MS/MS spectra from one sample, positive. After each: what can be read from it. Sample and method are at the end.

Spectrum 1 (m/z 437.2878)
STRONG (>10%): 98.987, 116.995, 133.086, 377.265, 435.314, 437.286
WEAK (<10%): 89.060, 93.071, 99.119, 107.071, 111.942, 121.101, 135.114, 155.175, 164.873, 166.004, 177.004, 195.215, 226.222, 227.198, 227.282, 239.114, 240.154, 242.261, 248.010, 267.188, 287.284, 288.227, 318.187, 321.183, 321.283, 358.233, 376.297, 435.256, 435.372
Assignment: Best ion formula, uncertain: C23H42NaO6+. A better scan would help confirm this. Eluted at 436 s.

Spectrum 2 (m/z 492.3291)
STRONG (>10%): 283.264 [C18H35O2+], 284.267
WEAK (<10%): 85.101, 89.059, 97.102, 123.114, 133.086, 144.077, 166.090, 172.142, 177.115, 188.100, 210.115, 221.142, 232.131, 239.237 [C16H31O+], 240.240, 285.271, 373.213, 423.247, 427.264
Assignment: Best ion formula, uncertain: C28H46NO6+. A better scan would help confirm this. Eluted at 438 s.

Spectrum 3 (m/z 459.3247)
STRONG (>10%): 89.060, 133.086, 177.112, 283.264 [C18H35O2+], 284.266
WEAK (<10%): 81.069, 85.102, 87.045, 95.086, 97.104, 102.069, 109.103, 131.069, 134.092, 155.100, 199.124, 239.237, 283.174, 309.194, 457.349
Assignment: Best ion formula, uncertain: C27H43N2O4+. A better scan would help confirm this. Eluted at 439 s.

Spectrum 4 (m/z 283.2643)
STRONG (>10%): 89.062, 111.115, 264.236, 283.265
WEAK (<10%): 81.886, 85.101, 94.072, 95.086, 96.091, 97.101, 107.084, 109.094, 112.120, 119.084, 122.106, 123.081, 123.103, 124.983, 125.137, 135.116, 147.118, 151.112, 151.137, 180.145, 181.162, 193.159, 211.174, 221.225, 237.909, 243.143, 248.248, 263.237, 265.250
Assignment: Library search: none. No formula scored well. Small ions: 97.101 C7H13+, 95.086 C7H11+, 85.101 C6H13+. Eluted at 439 s.

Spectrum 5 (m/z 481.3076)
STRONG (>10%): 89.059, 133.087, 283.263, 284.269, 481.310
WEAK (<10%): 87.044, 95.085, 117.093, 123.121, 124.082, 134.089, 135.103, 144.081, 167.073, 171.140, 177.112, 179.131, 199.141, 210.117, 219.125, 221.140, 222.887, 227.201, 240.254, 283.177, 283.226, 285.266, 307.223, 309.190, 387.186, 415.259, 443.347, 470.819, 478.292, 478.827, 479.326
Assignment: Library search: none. No formula scored well. Small ions: 89.059 C4H9O2+. Eluted at 439 s.

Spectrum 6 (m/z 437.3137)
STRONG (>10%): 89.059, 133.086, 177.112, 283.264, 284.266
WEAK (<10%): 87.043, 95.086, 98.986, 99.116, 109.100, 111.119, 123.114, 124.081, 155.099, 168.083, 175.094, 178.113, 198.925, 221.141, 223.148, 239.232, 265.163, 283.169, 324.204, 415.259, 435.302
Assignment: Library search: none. No formula scored well. Small ions: 89.059 C4H9O2+, 87.043 C4H7O2+. Eluted at 440 s.

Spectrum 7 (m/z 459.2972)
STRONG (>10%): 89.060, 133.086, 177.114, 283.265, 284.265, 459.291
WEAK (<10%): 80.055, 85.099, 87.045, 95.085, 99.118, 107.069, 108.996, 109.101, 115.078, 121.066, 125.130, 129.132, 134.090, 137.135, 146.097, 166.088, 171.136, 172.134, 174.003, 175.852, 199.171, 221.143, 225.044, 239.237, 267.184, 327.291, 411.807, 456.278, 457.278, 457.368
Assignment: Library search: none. No formula scored well. Neutral losses: C6H8O6 to 283.265. Small ions: 89.060 C4H9O2+, 87.045 C4H7O2+. Eluted at 440 s.

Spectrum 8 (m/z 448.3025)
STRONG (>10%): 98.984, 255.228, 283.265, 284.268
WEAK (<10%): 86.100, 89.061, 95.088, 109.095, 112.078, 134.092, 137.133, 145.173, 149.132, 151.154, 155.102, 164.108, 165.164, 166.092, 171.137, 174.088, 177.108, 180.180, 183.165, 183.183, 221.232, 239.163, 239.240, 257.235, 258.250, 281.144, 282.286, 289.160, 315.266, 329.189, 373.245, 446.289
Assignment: Best ion formula, uncertain: C26H42NO5+. A better scan would help confirm this. Eluted at 441 s.

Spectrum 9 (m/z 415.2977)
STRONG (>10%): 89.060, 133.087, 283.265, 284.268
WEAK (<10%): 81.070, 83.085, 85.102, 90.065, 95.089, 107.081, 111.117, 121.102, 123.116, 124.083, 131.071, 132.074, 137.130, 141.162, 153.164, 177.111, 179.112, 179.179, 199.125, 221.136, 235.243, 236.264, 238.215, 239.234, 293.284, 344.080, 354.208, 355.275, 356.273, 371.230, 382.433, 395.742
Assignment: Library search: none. No formula scored well. Small ions: 89.060 C4H9O2+. Eluted at 442 s.

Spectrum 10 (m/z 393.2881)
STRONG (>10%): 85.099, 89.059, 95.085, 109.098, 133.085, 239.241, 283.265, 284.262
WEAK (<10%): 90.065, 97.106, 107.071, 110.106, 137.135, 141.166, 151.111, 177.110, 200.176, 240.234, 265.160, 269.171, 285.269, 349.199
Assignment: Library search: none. No formula scored well. Small ions: 95.085 C7H11+, 89.059 C4H9O2+. Eluted at 442 s.

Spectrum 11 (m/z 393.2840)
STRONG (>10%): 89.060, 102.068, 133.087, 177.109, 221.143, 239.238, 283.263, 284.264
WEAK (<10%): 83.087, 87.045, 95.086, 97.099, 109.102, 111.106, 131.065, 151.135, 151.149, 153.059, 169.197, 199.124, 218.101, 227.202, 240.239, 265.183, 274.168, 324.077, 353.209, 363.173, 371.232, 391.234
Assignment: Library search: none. No formula scored well. Small ions: 89.060 C4H9O2+, 87.045 C4H7O2+. Eluted at 443 s.

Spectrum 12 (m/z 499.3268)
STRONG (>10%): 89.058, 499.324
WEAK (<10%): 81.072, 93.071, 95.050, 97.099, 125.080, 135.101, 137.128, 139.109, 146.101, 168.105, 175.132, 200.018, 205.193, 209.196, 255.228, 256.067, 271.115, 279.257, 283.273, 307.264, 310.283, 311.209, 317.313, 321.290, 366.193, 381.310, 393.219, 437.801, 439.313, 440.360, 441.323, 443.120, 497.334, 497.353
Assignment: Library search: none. No formula scored well. Small ions: 135.101 C6H15O3+, 93.071 C7H9+, 89.058 C4H9O2+. Eluted at 443 s.

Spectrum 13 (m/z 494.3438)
STRONG (>10%): 89.062, 133.084, 146.092, 177.113, 247.221, 255.233 [C16H31O2+], 309.280 [C20H37O2+], 310.282
WEAK (<10%): 80.055, 101.094, 102.068, 109.100 [C8H13+], 117.090 [C6H13O2+], 123.119, 124.079, 127.148 [C9H19+], 131.069 [C6H11O3+], 135.125, 143.108, 155.102, 164.103, 167.109, 168.104, 190.119, 221.149, 239.153, 243.151, 246.222 [C17H28N+], 259.911, 265.250, 283.262 [C18H35O2+], 300.294, 353.216, 380.195, 398.249, 465.376
Assignment: Best ion formula, uncertain: C28H48NO6+. A better scan would help confirm this. Eluted at 444 s.

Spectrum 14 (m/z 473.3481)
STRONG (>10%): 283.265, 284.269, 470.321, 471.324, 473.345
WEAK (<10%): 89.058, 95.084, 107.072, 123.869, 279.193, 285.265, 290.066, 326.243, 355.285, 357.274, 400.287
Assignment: Best ion formula, uncertain: C26H49O7+. A better scan would help confirm this. Eluted at 449 s.

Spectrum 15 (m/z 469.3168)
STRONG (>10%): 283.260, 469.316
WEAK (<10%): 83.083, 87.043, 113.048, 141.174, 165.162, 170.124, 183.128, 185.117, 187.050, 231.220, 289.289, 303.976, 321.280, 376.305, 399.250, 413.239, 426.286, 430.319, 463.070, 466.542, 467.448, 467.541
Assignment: Best ion formula, uncertain: C26H45O7+. A better scan would help confirm this. Eluted at 449 s.

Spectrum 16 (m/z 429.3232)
STRONG (>10%): 95.086, 283.262 [C18H35O2+], 284.270, 309.279 [C20H37O2+], 429.320 [C24H45O6+ precursor]
WEAK (<10%): 89.058, 107.080, 123.120, 131.072, 133.085, 133.172, 141.128 [C9H17O+], 153.126 [C10H17O+], 155.138, 173.149, 179.183, 197.153 [C12H21O2+], 239.141, 255.228, 411.333, 427.207, 427.261, 427.292, 427.349
Assignment: Best ion formula, uncertain: C24H45O6+. A better scan would help confirm this. Eluted at 450 s.

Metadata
Species: Homo sapiens
Mass spectrometer: maXis
Study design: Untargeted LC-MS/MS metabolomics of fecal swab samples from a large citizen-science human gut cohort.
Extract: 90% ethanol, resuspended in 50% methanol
Clinical group: healthy
Material: feces
Project: AmericanGut3K dataset
MassIVE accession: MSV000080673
